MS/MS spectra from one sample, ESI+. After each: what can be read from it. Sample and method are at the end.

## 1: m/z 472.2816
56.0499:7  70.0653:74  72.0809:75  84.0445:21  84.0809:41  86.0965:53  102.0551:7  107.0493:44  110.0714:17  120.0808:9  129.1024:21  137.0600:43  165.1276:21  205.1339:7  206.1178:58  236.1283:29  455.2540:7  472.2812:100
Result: Candidate ion formulas, none certain: C26H38N3O5+ 0.52. If right, neutral C26H37N3O5, [M+H]+. Under C26H38N3O5+: fragment formulas: 455.2540 C26H35N2O5+, 236.1283 C13H18NO3+, 206.1178 C12H16NO2+, 205.1339 C12H17N2O+, 165.1276 C11H17O+, 137.0600 C8H9O2+, 129.1024 C6H13N2O+, 120.0808 C8H10N+, 110.0714 C5H8N3+, 107.0493 C7H7O+, 102.0551 C4H8NO2+, 86.0965 C5H12N+, 84.0809 C5H10N+, 84.0445 C4H6NO+, 72.0809 C4H10N+, 70.0653 C4H8N+, 56.0499 C3H6N+. RT = 2.3 min

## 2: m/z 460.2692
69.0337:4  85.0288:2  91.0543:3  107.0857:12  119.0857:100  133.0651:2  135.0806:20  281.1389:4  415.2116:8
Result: Candidate ion formulas, none certain: C26H38NO6+ 0.88. Under C26H38NO6+: peaks explained: 415.2116 C24H31O6+, 281.1389 C15H21O5+, 135.0806 C9H11O+, 119.0857 C9H11+, 107.0857 C8H11+, 69.0337 C4H5O+. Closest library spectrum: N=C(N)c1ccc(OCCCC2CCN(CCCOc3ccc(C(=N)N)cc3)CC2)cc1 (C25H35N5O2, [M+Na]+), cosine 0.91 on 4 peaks; too weak to name it. RT = 3.6 min

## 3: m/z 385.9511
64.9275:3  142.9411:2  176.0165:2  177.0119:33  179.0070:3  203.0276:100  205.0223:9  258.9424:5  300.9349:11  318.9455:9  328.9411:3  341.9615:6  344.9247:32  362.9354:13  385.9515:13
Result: Candidate ion formulas, none certain: C8H9N3O9PS2+ 0.10. RT = 2.7 min

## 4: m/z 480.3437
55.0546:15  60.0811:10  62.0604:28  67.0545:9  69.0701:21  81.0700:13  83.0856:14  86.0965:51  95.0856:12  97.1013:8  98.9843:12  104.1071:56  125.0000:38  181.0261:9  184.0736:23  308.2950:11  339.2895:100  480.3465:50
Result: Likely the lipid LPC O-16:1 (C24H50NO6P, [M+H]+). (p = 0.85). RT = 3.0 min.
Fragment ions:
480.3465 C24H51NO6P+ precursor
339.2895 C21H39O3+
308.2950 C20H38NO+
184.0736 C5H15NO4P+
181.0261 C5H10O5P+
125.0000 C2H6O4P+
104.1071 C5H14NO+
98.9843 H4O4P+
97.1013 C7H13+
95.0856 C7H11+
86.0965 C5H12N+
83.0856 C6H11+
81.0700 C6H9+
69.0701 C5H9+
67.0545 C5H7+
62.0604 C2H8NO+
60.0811 C3H10N+
55.0546 C4H7+

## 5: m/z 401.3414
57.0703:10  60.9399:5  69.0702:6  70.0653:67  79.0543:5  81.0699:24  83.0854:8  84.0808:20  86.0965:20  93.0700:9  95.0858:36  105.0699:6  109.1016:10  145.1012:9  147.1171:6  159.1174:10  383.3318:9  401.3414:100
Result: Precursor loses H2O to 383.3318. Small ions: 159.1174 C12H15+, 147.1171 C11H15+, 145.1012 C11H13+, 109.1016 C8H13+, 105.0699 C8H9+, 95.0858 C7H11+, 93.0700 C7H9+, 86.0965 C5H12N+, 84.0808 C5H10N+, 83.0854 C6H11+, 81.0699 C6H9+, 79.0543 C6H7+, 70.0653 C4H8N+, 69.0702 C5H9+, 57.0703 C4H9+. RT = 1.6 min

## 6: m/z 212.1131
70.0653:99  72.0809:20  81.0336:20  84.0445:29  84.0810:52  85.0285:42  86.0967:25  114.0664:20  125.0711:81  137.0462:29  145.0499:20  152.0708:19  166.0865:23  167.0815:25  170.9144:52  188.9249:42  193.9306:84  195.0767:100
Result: Small ions: 167.0815 C8H11N2O2+, 137.0462 C5H5N4O+, 125.0711 C6H9N2O+, 114.0664 C4H8N3O+, 72.0809 C4H10N+. RT = 0.5 min

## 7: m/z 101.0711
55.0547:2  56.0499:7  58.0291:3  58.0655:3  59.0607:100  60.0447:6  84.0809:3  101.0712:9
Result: Ion C4H9N2O+, likely [M+H]+ of C4H8N2O; structure open. (p = 0.80). RT = 5.1 min.
Fragment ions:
101.0712 C4H9N2O+ precursor
60.0447 C2H6NO+ (loss of C2H3N)
59.0607 C2H7N2+ (loss of C2H2O)
56.0499 C3H6N+ (loss of CH3NO)

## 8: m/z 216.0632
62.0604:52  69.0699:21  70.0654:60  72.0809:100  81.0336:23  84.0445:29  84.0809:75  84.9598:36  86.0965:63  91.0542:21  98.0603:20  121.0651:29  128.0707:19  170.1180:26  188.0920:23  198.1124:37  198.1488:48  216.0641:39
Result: [M+H]+ of C5H14NO6P; best candidate, uncertain: glycerol-3-phosphoethanolamine, NCCOP(=O)(O)OCC(O)CO. This spectrum alone may not be enough to confirm it. (p = 0.64). RT = 0.7 min.
Fragment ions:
216.0641 C5H15NO6P+ precursor
98.0603 C5H8NO+
86.0965 C5H12N+
84.0809 C5H10N+
84.0445 C4H6NO+
81.0336 C5H5O+
72.0809 C4H10N+
70.0654 C4H8N+
69.0699 C5H9+
62.0604 C2H8NO+
Candidates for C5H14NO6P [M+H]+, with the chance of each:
glycerol-3-phosphoethanolamine, NCCOP(=O)(O)OCC(O)CO (0.64)
other (0.36)

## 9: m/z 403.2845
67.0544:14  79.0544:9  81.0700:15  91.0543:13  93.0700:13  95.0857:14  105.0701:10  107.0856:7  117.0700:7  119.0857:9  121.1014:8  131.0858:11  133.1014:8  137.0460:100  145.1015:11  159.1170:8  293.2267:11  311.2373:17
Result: Small ions: 159.1170 C12H15+, 145.1015 C11H13+, 137.0460 C5H5N4O+, 133.1014 C10H13+, 131.0858 C10H11+, 121.1014 C9H13+, 119.0857 C9H11+, 117.0700 C9H9+, 107.0856 C8H11+, 105.0701 C8H9+, 95.0857 C7H11+, 93.0700 C7H9+, 91.0543 C7H7+, 81.0700 C6H9+, 79.0544 C6H7+, 67.0544 C5H7+. RT = 3.1 min

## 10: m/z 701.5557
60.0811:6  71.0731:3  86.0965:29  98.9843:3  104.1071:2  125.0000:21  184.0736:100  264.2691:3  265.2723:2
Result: Small ions: 86.0965 C5H12N+, 60.0811 C3H10N+. RT = 3.6 min

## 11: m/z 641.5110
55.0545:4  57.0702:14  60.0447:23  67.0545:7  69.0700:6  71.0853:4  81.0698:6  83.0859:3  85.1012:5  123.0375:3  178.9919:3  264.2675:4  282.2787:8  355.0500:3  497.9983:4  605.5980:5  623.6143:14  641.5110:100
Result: Ion formula probably C39H70NaO5+. A better scan would help confirm this. RT = 4.5 min

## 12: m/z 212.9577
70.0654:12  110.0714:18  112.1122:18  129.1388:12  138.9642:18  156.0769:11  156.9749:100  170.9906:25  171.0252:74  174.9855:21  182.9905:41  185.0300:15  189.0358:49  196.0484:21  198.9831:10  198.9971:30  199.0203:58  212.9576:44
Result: No confident match or formula. RT = 0.3 min

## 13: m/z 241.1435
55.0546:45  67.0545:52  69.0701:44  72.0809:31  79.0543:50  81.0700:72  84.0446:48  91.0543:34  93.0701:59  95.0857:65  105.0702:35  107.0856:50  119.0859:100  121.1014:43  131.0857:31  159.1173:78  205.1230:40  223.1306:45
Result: Precursor loses 2 H2O to 205.1230, C6H10O4 to 95.0857. Small ions: 121.1014 C9H13+, 119.0859 C9H11+, 107.0856 C8H11+, 105.0702 C8H9+, 95.0857 C7H11+, 93.0701 C7H9+, 91.0543 C7H7+, 81.0700 C6H9+, 79.0543 C6H7+, 72.0809 C4H10N+, 69.0701 C5H9+, 67.0545 C5H7+, 55.0546 C4H7+. RT = 2.5 min

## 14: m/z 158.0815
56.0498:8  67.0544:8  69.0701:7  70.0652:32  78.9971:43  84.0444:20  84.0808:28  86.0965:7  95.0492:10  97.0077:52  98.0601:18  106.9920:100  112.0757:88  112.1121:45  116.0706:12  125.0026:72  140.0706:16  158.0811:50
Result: The ion is C7H12NO3+. RT = 2.1 min

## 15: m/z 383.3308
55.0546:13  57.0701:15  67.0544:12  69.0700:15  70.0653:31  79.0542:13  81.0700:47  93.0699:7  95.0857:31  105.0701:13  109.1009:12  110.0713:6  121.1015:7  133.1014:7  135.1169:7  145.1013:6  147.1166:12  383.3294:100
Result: Small ions: 147.1166 C11H15+, 145.1013 C11H13+, 135.1169 C10H15+, 133.1014 C10H13+, 121.1015 C9H13+, 110.0713 C5H8N3+, 109.1009 C8H13+, 105.0701 C8H9+, 95.0857 C7H11+, 93.0699 C7H9+, 81.0700 C6H9+, 79.0542 C6H7+, 70.0653 C4H8N+, 69.0700 C5H9+, 67.0544 C5H7+, 57.0701 C4H9+, 55.0546 C4H7+. RT = 1.8 min

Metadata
Organism: Mus musculus
MS platform: Q Exactive
Preparation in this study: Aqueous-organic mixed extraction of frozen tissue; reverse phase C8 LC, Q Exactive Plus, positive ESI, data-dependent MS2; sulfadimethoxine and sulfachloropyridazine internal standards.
Material: large intestine tissue
Method: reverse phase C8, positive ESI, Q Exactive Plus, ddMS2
Treatment: uninfected control
Health: healthy
Setting: 2.5 cm from anus
Time: 12 days post infection
Study: Mice GIMap Large-Intestine Positive
Repository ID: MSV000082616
